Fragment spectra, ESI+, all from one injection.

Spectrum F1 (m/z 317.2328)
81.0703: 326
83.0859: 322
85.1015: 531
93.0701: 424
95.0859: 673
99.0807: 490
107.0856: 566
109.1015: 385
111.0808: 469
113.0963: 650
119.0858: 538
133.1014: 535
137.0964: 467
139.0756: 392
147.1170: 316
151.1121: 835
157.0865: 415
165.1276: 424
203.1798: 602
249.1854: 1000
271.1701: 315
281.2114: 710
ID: Small ions: 157.0865 C8H13O3+, 113.0963 C7H13O+, 111.0808 C7H11O+, 109.1015 C8H13+, 107.0856 C8H11+, 99.0807 C6H11O+, 95.0859 C7H11+, 93.0701 C7H9+, 85.1015 C6H13+, 83.0859 C6H11+, 81.0703 C6H9+. RT 8.5 min.

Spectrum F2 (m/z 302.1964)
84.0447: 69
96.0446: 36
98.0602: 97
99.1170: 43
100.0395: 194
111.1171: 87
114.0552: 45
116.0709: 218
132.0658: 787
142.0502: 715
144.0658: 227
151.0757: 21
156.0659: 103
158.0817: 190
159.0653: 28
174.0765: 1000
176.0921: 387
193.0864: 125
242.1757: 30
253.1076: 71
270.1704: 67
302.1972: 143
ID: Small ions: 158.0817 C7H12NO3+, 156.0659 C7H10NO3+, 144.0658 C6H10NO3+, 142.0502 C6H8NO3+, 132.0658 C5H10NO3+, 116.0709 C5H10NO2+, 111.1171 C8H15+, 100.0395 C4H6NO2+, 98.0602 C5H8NO+, 84.0447 C4H6NO+. RT 8.5 min.

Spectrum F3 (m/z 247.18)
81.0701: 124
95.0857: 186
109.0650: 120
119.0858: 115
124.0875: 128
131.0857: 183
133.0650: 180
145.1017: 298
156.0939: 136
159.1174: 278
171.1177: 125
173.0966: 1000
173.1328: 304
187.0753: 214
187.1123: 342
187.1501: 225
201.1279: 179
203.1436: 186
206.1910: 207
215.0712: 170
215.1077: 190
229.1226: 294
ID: Small ions: 173.1328 C13H17+, 171.1177 C13H15+, 159.1174 C12H15+, 145.1017 C11H13+, 131.0857 C10H11+, 119.0858 C9H11+, 109.0650 C7H9O+, 95.0857 C7H11+, 81.0701 C6H9+. RT 8.5 min.

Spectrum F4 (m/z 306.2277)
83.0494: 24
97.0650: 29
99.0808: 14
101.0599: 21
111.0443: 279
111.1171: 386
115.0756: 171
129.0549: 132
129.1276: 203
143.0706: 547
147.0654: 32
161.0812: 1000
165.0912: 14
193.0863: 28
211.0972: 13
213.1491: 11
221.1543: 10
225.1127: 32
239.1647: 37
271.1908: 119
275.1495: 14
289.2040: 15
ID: Small ions: 129.1276 C8H17O+, 115.0756 C6H11O2+, 111.1171 C8H15+. RT 8.7 min.

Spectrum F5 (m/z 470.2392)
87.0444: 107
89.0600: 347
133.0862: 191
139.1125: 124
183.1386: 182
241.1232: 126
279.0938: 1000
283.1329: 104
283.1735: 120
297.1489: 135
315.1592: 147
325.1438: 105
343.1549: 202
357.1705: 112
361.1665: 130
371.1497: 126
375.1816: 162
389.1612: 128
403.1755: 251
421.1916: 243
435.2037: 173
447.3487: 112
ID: Small ions: 139.1125 C9H15O+, 133.0862 C6H13O3+, 89.0600 C4H9O2+, 87.0444 C4H7O2+. Often a marker: 133.0862 (polyethylene glycol unit), 89.0600 (polyethylene glycol unit); isomers are possible. RT 8.4 min.

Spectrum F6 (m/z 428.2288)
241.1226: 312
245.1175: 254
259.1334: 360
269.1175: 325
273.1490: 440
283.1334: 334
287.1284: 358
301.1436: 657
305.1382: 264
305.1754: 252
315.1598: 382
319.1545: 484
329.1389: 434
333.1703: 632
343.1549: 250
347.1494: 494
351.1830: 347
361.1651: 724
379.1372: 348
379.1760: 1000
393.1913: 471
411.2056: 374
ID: Unknown. RT 8.6 min.

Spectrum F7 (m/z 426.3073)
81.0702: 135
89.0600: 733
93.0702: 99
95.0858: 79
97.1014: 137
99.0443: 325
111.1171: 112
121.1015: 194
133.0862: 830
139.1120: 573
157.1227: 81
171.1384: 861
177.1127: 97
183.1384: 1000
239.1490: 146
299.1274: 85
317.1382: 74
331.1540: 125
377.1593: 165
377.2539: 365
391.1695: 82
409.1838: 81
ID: Small ions: 171.1384 C10H19O2+, 157.1227 C9H17O2+, 139.1120 C9H15O+, 133.0862 C6H13O3+, 121.1015 C9H13+, 111.1171 C8H15+, 99.0443 C5H7O2+, 97.1014 C7H13+, 95.0858 C7H11+, 93.0702 C7H9+, 89.0600 C4H9O2+, 81.0702 C6H9+. Often a marker: 133.0862 (polyethylene glycol unit), 89.0600 (polyethylene glycol unit); isomers are possible. RT 8.4 min.

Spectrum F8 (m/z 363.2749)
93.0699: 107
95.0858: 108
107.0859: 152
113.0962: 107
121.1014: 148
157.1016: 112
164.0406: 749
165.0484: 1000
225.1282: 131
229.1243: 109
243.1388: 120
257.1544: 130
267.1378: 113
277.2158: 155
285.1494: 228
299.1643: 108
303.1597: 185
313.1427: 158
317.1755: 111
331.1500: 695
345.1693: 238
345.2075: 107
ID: Small ions: 157.1016 C12H13+, 121.1014 C9H13+, 107.0859 C8H11+, 95.0858 C7H11+, 93.0699 C7H9+. RT 8.6 min.

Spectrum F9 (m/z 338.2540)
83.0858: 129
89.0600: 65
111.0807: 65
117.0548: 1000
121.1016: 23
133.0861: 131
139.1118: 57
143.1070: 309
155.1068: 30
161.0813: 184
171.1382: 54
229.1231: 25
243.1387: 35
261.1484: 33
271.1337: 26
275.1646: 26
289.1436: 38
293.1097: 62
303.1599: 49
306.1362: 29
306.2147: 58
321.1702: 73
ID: Small ions: 117.0548 C5H9O3+, 111.0807 C7H11O+, 89.0600 C4H9O2+, 83.0858 C6H11+. RT 8.5 min.

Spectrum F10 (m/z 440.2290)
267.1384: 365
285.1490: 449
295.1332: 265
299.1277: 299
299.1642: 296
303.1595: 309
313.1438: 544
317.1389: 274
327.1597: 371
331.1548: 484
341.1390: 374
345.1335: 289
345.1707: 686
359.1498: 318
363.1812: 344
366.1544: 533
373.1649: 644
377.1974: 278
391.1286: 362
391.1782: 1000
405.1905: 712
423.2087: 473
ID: No confident match or formula. RT 8.4 min.

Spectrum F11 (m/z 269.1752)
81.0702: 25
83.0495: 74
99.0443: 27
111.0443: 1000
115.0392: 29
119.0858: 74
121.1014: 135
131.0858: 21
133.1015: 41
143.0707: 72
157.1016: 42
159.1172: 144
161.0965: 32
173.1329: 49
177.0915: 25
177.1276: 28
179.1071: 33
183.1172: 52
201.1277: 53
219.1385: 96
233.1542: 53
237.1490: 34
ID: Small ions: 143.0707 C7H11O3+, 121.1014 C9H13+, 119.0858 C9H11+, 111.0443 C6H7O2+, 83.0495 C5H7O+. RT 8.6 min.

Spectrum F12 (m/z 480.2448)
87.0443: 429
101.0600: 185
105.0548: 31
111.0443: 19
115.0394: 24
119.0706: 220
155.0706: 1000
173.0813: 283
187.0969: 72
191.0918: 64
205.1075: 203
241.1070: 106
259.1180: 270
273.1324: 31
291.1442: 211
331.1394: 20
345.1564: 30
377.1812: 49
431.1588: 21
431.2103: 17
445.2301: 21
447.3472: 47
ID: Small ions: 155.0706 C8H11O3+, 119.0706 C5H11O3+, 101.0600 C5H9O2+, 87.0443 C4H7O2+. RT 8.5 min.

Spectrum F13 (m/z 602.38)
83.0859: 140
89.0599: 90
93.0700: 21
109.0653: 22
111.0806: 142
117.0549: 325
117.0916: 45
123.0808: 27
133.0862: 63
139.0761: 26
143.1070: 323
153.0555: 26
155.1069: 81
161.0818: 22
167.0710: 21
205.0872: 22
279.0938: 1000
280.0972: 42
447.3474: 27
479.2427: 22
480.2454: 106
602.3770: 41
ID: Small ions: 155.1069 C9H15O2+, 143.1070 C8H15O2+, 133.0862 C6H13O3+, 117.0549 C5H9O3+, 89.0599 C4H9O2+, 83.0859 C6H11+. RT 8.4 min.

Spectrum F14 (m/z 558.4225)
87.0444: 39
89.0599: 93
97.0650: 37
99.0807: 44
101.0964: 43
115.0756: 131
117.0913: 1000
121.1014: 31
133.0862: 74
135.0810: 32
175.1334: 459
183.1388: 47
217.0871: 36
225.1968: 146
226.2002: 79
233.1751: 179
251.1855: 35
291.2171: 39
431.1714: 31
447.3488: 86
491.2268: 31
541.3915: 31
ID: Small ions: 133.0862 C6H13O3+, 117.0913 C6H13O2+, 115.0756 C6H11O2+, 89.0599 C4H9O2+. RT 8.5 min.

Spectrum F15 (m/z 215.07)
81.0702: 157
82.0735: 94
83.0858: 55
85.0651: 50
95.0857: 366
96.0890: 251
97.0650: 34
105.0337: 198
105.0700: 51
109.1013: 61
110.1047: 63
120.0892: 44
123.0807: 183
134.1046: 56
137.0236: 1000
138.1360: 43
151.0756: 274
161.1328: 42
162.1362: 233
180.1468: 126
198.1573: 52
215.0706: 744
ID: Small ions: 123.0807 C8H11O+, 105.0700 C8H9+, 95.0857 C7H11+, 81.0702 C6H9+. RT 8.5 min.

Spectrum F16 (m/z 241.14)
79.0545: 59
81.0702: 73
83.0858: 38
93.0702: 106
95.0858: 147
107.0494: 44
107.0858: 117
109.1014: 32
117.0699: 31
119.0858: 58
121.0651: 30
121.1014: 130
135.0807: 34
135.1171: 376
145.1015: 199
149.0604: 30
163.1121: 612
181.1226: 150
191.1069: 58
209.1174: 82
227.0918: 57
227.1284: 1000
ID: Not annotated. RT 8.6 min.

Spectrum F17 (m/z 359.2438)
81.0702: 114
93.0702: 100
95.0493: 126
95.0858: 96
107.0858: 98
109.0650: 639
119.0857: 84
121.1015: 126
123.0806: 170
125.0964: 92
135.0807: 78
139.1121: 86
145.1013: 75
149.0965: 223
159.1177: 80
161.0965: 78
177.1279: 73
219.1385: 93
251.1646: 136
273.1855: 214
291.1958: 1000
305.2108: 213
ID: Small ions: 159.1177 C12H15+, 149.0965 C10H13O+, 145.1013 C11H13+, 139.1121 C9H15O+, 135.0807 C9H11O+, 125.0964 C8H13O+, 121.1015 C9H13+, 119.0857 C9H11+, 109.0650 C7H9O+, 107.0858 C8H11+, 95.0858 C7H11+, 95.0493 C6H7O+, 93.0702 C7H9+, 81.0702 C6H9+. RT 8.6 min.

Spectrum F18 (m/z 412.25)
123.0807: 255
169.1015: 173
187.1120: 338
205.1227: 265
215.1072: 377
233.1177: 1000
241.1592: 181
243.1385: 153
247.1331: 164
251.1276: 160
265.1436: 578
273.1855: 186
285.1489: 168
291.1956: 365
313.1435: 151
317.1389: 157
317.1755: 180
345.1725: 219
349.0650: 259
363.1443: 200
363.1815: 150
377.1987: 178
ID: Small ions: 169.1015 C13H13+, 123.0807 C8H11O+. RT 8.5 min.

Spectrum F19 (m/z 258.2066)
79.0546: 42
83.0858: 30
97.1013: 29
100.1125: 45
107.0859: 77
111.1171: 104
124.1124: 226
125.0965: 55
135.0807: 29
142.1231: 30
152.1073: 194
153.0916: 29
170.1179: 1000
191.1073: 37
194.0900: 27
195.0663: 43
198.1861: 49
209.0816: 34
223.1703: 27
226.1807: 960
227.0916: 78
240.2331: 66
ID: Small ions: 125.0965 C8H13O+, 124.1124 C8H14N+, 111.1171 C8H15+. RT 8.5 min.

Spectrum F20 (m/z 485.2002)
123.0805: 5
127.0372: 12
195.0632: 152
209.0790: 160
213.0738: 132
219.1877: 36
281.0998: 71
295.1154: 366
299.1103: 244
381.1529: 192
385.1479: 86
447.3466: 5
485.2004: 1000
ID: Unassigned. RT 8.5 min.

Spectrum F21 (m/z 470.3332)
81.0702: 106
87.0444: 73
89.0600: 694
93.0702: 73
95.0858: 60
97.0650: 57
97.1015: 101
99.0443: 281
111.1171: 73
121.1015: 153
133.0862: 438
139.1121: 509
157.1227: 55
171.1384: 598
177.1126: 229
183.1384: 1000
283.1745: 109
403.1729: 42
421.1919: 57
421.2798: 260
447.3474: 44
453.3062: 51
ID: Small ions: 171.1384 C10H19O2+, 157.1227 C9H17O2+, 139.1121 C9H15O+, 133.0862 C6H13O3+, 121.1015 C9H13+, 111.1171 C8H15+, 99.0443 C5H7O2+, 97.1015 C7H13+, 97.0650 C6H9O+, 95.0858 C7H11+, 93.0702 C7H9+, 89.0600 C4H9O2+, 87.0444 C4H7O2+, 81.0702 C6H9+. Often a marker: 133.0862 (polyethylene glycol unit), 89.0600 (polyethylene glycol unit); isomers are possible. RT 8.5 min.

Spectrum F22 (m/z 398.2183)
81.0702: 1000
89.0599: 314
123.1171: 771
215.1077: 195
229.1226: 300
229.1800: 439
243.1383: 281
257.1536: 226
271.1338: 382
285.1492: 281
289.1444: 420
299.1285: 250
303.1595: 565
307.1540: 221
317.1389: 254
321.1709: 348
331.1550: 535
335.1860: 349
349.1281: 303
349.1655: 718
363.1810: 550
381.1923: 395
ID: Small ions: 123.1171 C9H15+, 89.0599 C4H9O2+, 81.0702 C6H9+. Often a marker: 89.0599 (polyethylene glycol unit); isomers are possible. RT 8.4 min.

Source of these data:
Source given for the study: environmental samples
Acquired on: Q Exactive
Study design: Untargeted LC-MS/MS of solid-phase extracted dissolved organic matter from coral reef waters around Moorea. Samples include reef and mesocosm incubation waters with corals and algae, plus process blanks.
Setting: coral reef, Moorea
Extract: solid-phase extraction (PPL)
Material: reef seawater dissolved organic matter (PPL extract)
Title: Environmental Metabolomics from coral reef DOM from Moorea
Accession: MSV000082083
